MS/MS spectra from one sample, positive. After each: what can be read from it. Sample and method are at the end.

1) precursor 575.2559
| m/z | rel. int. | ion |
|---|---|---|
| 440.2224 | 999 |  |
| 292.1490 | 333 | C20H19FN+ |
| 441.2272 | 285 |  |
| 466.2041 | 267 |  |
| 250.1013 | 252 | C17H13FN+ |
| 422.2096 | 182 |  |
| 380.1674 | 162 | C26H21FN2+• |
| 362.1528 | 126 |  |
| 398.1768 | 86 |  |
| 293.1499 | 84 |  |
| 276.1184 | 84 |  |
| 467.2049 | 84 |  |
| 381.1648 | 71 | C23H25O5+ (loss of C10H11FN2O) |
| 251.1050 | 66 |  |
| 423.2107 | 63 |  |
| 363.1538 | 55 |  |
| 199.0204 | 48 |  |
| 442.2325 | 47 |  |
| 424.1599 | 43 |  |
| 277.1184 | 42 |  |
| 294.1601 | 41 |  |
| 575.2558 | 35 | C33H36FN2O6+ (precursor) |
Interpretation: [M+H]+ of C33H35FN2O6, probably para-Hydroxyatorvastatin, CC(C)c1c(C(=O)Nc2ccc(O)cc2)c(-c2ccccc2)c(-c2ccc(F)cc2)n1CCC(O)CC(O)CC(=O)O. Confidence 0.83. Retention 5.6 min.
Candidates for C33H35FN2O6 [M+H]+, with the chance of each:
para-Hydroxyatorvastatin, CC(C)c1c(C(=O)Nc2ccc(O)cc2)c(-c2ccccc2)c(-c2ccc(F)cc2)n1CCC(O)CC(O)CC(=O)O 83%
ortho-Hydroxyatorvastatin, CC(C)c1c(C(=O)Nc2ccccc2O)c(-c2ccccc2)c(-c2ccc(F)cc2)n1CCC(O)CC(O)CC(=O)O 12%
something else 5%

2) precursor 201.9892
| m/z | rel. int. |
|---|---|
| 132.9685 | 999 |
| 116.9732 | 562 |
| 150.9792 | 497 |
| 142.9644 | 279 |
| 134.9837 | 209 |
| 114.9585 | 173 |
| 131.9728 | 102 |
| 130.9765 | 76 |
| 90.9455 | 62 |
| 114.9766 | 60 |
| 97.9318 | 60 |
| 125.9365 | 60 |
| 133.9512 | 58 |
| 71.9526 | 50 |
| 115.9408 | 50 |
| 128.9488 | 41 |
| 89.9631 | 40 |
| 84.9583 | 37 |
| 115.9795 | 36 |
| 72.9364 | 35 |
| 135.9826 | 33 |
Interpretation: Reads as inorganic or metal-containing ion. Confidence 0.80. Retention 12.4 min.

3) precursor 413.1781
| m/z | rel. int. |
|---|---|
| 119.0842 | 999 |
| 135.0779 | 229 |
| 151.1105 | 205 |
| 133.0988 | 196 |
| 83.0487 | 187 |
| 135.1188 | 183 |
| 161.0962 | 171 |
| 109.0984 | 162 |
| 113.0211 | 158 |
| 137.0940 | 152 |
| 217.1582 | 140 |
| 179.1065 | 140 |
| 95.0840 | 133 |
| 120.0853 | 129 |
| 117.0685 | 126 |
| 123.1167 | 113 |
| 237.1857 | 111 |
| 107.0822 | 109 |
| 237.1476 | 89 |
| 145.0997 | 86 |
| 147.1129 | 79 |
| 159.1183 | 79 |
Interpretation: Small ions: 145.0997 C11H13+, 123.1167 C9H15+, 119.0842 C9H11+, 117.0685 C9H9+, 95.0840 C7H11+, 83.0487 C5H7O+. No confident formula. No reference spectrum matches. Retention 4.2 min.

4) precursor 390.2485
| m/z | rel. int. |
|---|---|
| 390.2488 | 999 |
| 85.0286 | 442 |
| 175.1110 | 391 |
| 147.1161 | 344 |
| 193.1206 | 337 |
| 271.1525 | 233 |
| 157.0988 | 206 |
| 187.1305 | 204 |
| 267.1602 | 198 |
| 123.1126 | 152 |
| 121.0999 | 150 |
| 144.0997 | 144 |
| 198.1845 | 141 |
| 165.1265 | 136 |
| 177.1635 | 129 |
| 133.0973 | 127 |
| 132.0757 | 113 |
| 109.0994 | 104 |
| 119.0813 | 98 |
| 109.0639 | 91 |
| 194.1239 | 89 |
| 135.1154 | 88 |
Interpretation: Small ions: 165.1265 C11H17O+, 147.1161 C11H15+, 135.1154 C10H15+, 121.0999 C9H13+, 109.0994 C8H13+, 85.0286 C4H5O2+. No confident formula. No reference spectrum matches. Retention 3.4 min.

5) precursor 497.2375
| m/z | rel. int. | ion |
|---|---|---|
| 257.1892 | 999 | C18H25O+ |
| 285.1840 | 544 | C19H25O2+ |
| 303.1951 | 404 |  |
| 239.1793 | 347 |  |
| 199.1470 | 305 | C15H19+ |
| 227.1412 | 265 | C16H19O+ |
| 258.1920 | 257 |  |
| 159.1156 | 160 | C12H15+ |
| 245.1533 | 129 |  |
| 286.1878 | 128 |  |
| 304.1979 | 105 |  |
| 117.0687 | 98 | C9H9+ |
| 240.1822 | 81 |  |
| 211.1464 | 69 | C16H19+ |
| 141.0176 | 65 | C6H5O4+ |
| 143.0833 | 60 |  |
| 197.1317 | 58 | C15H17+ |
| 200.1498 | 57 |  |
| 229.1939 | 57 | C17H25+ |
| 267.1742 | 51 |  |
| 267.1200 | 44 | C14H19O5+ |
| 246.1561 | 43 |  |
Interpretation: C25H37O10+; most likely C25H36O10 as [M+H]+. No structure assigned. Confidence 0.88. Retention 3.7 min.

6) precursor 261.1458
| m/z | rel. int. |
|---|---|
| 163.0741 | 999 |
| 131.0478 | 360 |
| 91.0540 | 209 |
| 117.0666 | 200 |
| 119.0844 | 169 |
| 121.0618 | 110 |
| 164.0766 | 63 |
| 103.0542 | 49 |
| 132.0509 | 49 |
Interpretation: Small ions: 119.0844 C9H11+, 91.0540 C7H7+. Often a marker: 91.0540 (benzyl or tropylium); isomers are possible. No confident formula. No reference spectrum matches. Retention 6.0 min.

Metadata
Source: Homo sapiens
MS platform: maXis
Material: urine
Treatment: flash freeze
Study: Urine Storage Study 5.16.22
Keywords: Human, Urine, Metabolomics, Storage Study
